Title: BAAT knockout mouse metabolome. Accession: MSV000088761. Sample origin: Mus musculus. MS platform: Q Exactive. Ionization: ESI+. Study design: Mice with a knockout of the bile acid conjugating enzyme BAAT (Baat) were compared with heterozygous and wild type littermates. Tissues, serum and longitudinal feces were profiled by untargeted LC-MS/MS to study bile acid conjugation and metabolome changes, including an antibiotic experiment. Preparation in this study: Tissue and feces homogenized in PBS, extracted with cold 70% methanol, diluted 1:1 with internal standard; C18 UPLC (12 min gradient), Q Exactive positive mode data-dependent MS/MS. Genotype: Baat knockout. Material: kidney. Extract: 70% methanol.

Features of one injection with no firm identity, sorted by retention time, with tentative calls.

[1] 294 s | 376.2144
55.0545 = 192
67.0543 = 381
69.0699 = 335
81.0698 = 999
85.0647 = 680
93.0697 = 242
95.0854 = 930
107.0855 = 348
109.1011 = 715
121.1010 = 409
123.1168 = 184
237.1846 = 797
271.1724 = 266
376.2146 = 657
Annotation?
Formula candidates: C18H34NO5S+ (100% of fragment height). Under C18H34NO5S+: main product ions: 271.1724 C15H27O2S+, 237.1846 C15H25O2+, 123.1168 C9H15+, 121.1010 C9H13+, 109.1011 C8H13+, 107.0855 C8H11+, 95.0854 C7H11+, 93.0697 C7H9+, 85.0647 C5H9O+, 81.0698 C6H9+, 69.0699 C5H9+, 67.0543 C5H7+, 55.0545 C4H7+. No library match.

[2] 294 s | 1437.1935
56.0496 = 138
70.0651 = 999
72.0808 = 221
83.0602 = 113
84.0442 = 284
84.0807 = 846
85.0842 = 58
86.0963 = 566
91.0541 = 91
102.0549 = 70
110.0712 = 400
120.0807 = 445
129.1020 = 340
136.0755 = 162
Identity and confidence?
Fragments with one fitting formula: 136.0755 C8H10NO+, 129.1020 C6H13N2O+, 120.0807 C8H10N+, 110.0712 C5H8N3+, 102.0549 C4H8NO2+, 91.0541 C7H7+, 86.0963 C5H12N+, 84.0807 C5H10N+, 84.0442 C4H6NO+, 83.0602 C4H7N2+, 72.0808 C4H10N+, 70.0651 C4H8N+, 56.0496 C3H6N+. Commonly read as 136.0755 (tyrosine immonium), 120.0807 (phenylalanine immonium), 110.0712 (histidine immonium), though other structures fit. Formula: undetermined. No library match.

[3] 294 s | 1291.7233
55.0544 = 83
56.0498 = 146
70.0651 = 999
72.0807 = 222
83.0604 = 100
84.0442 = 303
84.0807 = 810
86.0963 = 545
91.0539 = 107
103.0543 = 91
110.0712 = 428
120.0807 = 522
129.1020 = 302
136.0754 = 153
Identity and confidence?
Fragments with one fitting formula: 136.0754 C8H10NO+, 129.1020 C6H13N2O+, 120.0807 C8H10N+, 110.0712 C5H8N3+, 103.0543 C8H7+, 91.0539 C7H7+, 86.0963 C5H12N+, 84.0807 C5H10N+, 84.0442 C4H6NO+, 83.0604 C4H7N2+, 72.0807 C4H10N+, 70.0651 C4H8N+, 56.0498 C3H6N+, 55.0544 C4H7+. Commonly read as 136.0754 (tyrosine immonium), 120.0807 (phenylalanine immonium), 110.0712 (histidine immonium), though other structures fit. Formula: undetermined. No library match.

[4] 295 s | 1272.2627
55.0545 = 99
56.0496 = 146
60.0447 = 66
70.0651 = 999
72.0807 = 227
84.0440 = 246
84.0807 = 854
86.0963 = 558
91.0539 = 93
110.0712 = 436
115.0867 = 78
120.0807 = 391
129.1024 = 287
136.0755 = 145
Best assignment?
Fragments with one fitting formula: 136.0755 C8H10NO+, 129.1024 C6H13N2O+, 120.0807 C8H10N+, 115.0867 C5H11N2O+, 110.0712 C5H8N3+, 91.0539 C7H7+, 86.0963 C5H12N+, 84.0807 C5H10N+, 84.0440 C4H6NO+, 72.0807 C4H10N+, 70.0651 C4H8N+, 60.0447 C2H6NO+, 56.0496 C3H6N+, 55.0545 C4H7+. Commonly read as 120.0807 (phenylalanine immonium), 110.0712 (histidine immonium), 86.0963 (leucine or isoleucine immonium), though other structures fit. Formula: undetermined. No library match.

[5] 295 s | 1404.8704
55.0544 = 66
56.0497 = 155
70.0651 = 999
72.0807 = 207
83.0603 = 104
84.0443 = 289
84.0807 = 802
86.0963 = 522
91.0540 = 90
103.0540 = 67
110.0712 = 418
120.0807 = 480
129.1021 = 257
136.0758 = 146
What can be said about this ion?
Fragments with one fitting formula: 136.0758 C8H10NO+, 129.1021 C6H13N2O+, 120.0807 C8H10N+, 110.0712 C5H8N3+, 103.0540 C8H7+, 91.0540 C7H7+, 86.0963 C5H12N+, 84.0807 C5H10N+, 84.0443 C4H6NO+, 83.0603 C4H7N2+, 72.0807 C4H10N+, 70.0651 C4H8N+, 56.0497 C3H6N+, 55.0544 C4H7+. Commonly read as 120.0807 (phenylalanine immonium), 110.0712 (histidine immonium), 86.0963 (leucine or isoleucine immonium), though other structures fit. Formula: undetermined. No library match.

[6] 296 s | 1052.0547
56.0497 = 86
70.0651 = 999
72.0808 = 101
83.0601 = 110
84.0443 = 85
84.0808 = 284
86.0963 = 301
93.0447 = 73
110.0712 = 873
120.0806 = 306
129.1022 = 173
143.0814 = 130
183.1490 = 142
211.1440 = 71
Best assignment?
Fragments with one fitting formula: 143.0814 C6H11N2O2+, 129.1022 C6H13N2O+, 120.0806 C8H10N+, 110.0712 C5H8N3+, 93.0447 C5H5N2+, 86.0963 C5H12N+, 84.0808 C5H10N+, 84.0443 C4H6NO+, 83.0601 C4H7N2+, 72.0808 C4H10N+, 70.0651 C4H8N+, 56.0497 C3H6N+. Commonly read as 120.0806 (phenylalanine immonium), 110.0712 (histidine immonium), 86.0963 (leucine or isoleucine immonium), though other structures fit. Formula: undetermined. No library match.

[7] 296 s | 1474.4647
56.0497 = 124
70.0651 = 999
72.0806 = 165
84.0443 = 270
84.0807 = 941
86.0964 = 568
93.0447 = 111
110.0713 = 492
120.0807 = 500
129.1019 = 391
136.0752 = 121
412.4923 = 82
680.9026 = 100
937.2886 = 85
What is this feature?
Fragments with one fitting formula: 136.0752 C8H10NO+, 129.1019 C6H13N2O+, 120.0807 C8H10N+, 110.0713 C5H8N3+, 93.0447 C5H5N2+, 86.0964 C5H12N+, 84.0807 C5H10N+, 84.0443 C4H6NO+, 72.0806 C4H10N+, 70.0651 C4H8N+, 56.0497 C3H6N+. Commonly read as 120.0807 (phenylalanine immonium), 110.0713 (histidine immonium), 86.0964 (leucine or isoleucine immonium), though other structures fit. Formula: undetermined. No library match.

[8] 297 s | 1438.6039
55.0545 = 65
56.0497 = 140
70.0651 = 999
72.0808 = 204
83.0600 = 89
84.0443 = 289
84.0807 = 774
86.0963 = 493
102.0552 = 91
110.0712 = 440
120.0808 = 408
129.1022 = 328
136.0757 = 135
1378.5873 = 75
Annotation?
Fragments with one fitting formula: 136.0757 C8H10NO+, 129.1022 C6H13N2O+, 120.0808 C8H10N+, 110.0712 C5H8N3+, 102.0552 C4H8NO2+, 86.0963 C5H12N+, 84.0807 C5H10N+, 84.0443 C4H6NO+, 83.0600 C4H7N2+, 72.0808 C4H10N+, 70.0651 C4H8N+, 56.0497 C3H6N+, 55.0545 C4H7+. Commonly read as 120.0808 (phenylalanine immonium), 110.0712 (histidine immonium), 86.0963 (leucine or isoleucine immonium), though other structures fit. Formula: undetermined. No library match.

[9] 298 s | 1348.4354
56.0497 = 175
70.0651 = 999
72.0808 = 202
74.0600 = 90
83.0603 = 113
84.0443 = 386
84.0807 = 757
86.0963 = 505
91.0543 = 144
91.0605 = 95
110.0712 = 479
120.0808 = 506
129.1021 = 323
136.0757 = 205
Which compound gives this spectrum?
Fragments with one fitting formula: 136.0757 C8H10NO+, 129.1021 C6H13N2O+, 120.0808 C8H10N+, 110.0712 C5H8N3+, 91.0543 C7H7+, 86.0963 C5H12N+, 84.0807 C5H10N+, 84.0443 C4H6NO+, 83.0603 C4H7N2+, 74.0600 C3H8NO+, 72.0808 C4H10N+, 70.0651 C4H8N+, 56.0497 C3H6N+. Commonly read as 136.0757 (tyrosine immonium), 120.0808 (phenylalanine immonium), 110.0712 (histidine immonium), though other structures fit. Formula: undetermined. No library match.

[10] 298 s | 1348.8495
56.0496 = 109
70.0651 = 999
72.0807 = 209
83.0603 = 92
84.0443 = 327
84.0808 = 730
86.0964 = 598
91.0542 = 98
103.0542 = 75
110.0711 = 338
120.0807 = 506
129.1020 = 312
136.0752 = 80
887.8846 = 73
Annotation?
Fragments with one fitting formula: 136.0752 C8H10NO+, 129.1020 C6H13N2O+, 120.0807 C8H10N+, 110.0711 C5H8N3+, 103.0542 C8H7+, 91.0542 C7H7+, 86.0964 C5H12N+, 84.0808 C5H10N+, 84.0443 C4H6NO+, 83.0603 C4H7N2+, 72.0807 C4H10N+, 70.0651 C4H8N+, 56.0496 C3H6N+. Commonly read as 120.0807 (phenylalanine immonium), 110.0711 (histidine immonium), 86.0964 (leucine or isoleucine immonium), though other structures fit. Formula: undetermined. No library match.

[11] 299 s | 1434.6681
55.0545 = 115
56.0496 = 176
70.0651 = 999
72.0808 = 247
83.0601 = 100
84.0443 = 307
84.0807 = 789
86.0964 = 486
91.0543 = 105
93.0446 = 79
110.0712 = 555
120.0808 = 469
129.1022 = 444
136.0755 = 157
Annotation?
Fragments with one fitting formula: 136.0755 C8H10NO+, 129.1022 C6H13N2O+, 120.0808 C8H10N+, 110.0712 C5H8N3+, 93.0446 C5H5N2+, 91.0543 C7H7+, 86.0964 C5H12N+, 84.0807 C5H10N+, 84.0443 C4H6NO+, 83.0601 C4H7N2+, 72.0808 C4H10N+, 70.0651 C4H8N+, 56.0496 C3H6N+, 55.0545 C4H7+. Commonly read as 136.0755 (tyrosine immonium), 120.0808 (phenylalanine immonium), 110.0712 (histidine immonium), though other structures fit. Formula: undetermined. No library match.

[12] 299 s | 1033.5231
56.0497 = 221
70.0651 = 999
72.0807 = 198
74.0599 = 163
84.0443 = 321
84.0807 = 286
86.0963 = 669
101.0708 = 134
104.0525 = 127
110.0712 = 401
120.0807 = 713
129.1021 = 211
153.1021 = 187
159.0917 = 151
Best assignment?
Fragments with one fitting formula: 159.0917 C10H11N2+, 153.1021 C8H13N2O+, 129.1021 C6H13N2O+, 120.0807 C8H10N+, 110.0712 C5H8N3+, 101.0708 C4H9N2O+, 86.0963 C5H12N+, 84.0807 C5H10N+, 84.0443 C4H6NO+, 74.0599 C3H8NO+, 72.0807 C4H10N+, 70.0651 C4H8N+, 56.0497 C3H6N+. Commonly read as 159.0917 (tryptophan immonium), 120.0807 (phenylalanine immonium), 110.0712 (histidine immonium), though other structures fit. Formula: undetermined. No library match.

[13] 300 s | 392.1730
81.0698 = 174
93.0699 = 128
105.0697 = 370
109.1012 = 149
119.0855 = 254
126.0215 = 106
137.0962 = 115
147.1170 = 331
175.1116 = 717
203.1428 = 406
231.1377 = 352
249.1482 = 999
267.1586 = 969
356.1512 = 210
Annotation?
Best ion formula, uncertain: C17H30NO7S+. Estimated probability 0.54.
Peak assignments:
m/z 81.0698 C6H9+
m/z 93.0699 C7H9+
m/z 105.0697 C8H9+
m/z 109.1012 C8H13+
m/z 119.0855 C9H11+
m/z 126.0215 C2H8NO3S+
m/z 137.0962 C9H13O+
m/z 147.1170 C11H15+
m/z 175.1116 C12H15O+
m/z 203.1428 C14H19O+
m/z 231.1377 C15H19O2+
m/z 249.1482 C15H21O3+
m/z 267.1586 C15H23O4+
m/z 356.1512 C17H26NO5S+ loss of 2 H2O

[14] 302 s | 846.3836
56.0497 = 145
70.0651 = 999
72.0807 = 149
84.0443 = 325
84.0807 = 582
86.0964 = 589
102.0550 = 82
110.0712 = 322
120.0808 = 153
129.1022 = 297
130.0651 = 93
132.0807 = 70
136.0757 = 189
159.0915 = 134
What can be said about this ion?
Fragments with one fitting formula: 159.0915 C10H11N2+, 136.0757 C8H10NO+, 132.0807 C9H10N+, 130.0651 C9H8N+, 129.1022 C6H13N2O+, 120.0808 C8H10N+, 110.0712 C5H8N3+, 102.0550 C4H8NO2+, 86.0964 C5H12N+, 84.0807 C5H10N+, 84.0443 C4H6NO+, 72.0807 C4H10N+, 70.0651 C4H8N+, 56.0497 C3H6N+. Commonly read as 136.0757 (tyrosine immonium), 120.0808 (phenylalanine immonium), 110.0712 (histidine immonium), though other structures fit. Formula: undetermined. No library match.

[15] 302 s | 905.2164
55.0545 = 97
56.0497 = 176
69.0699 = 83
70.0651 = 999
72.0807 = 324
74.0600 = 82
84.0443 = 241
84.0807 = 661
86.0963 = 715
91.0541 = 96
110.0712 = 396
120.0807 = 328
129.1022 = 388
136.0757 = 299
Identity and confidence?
Fragments with one fitting formula: 136.0757 C8H10NO+, 129.1022 C6H13N2O+, 120.0807 C8H10N+, 110.0712 C5H8N3+, 91.0541 C7H7+, 86.0963 C5H12N+, 84.0807 C5H10N+, 84.0443 C4H6NO+, 74.0600 C3H8NO+, 72.0807 C4H10N+, 70.0651 C4H8N+, 69.0699 C5H9+, 56.0497 C3H6N+, 55.0545 C4H7+. Commonly read as 136.0757 (tyrosine immonium), 120.0807 (phenylalanine immonium), 110.0712 (histidine immonium), though other structures fit. Formula: undetermined. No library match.
